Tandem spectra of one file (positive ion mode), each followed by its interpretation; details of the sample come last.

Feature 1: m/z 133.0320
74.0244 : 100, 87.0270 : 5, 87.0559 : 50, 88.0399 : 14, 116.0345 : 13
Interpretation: The ion is C5H9O2S+. This scan alone may not settle the call. Some main peaks are unassigned, so the spectrum may be mixed. Retention 18 s.

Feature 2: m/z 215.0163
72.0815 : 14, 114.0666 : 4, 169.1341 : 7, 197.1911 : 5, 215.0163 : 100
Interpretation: The ion is C6H8NaO7+. Another ion of the same compound would help confirm this. Retention 19 s.

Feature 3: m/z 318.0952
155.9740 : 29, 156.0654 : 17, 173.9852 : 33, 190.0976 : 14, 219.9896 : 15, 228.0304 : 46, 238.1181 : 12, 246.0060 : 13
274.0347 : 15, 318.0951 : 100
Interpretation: The ion is C11H21KNO7+. Another ion of the same compound would help confirm this. Retention 18 s.

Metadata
Species: Solanum tuberosum
MS platform: Orbitrap
Study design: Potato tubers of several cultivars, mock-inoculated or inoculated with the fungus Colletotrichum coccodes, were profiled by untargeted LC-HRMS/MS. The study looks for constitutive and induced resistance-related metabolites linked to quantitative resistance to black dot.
Extract: methanol with 1% acetic acid
Material: tuber skin (periderm)
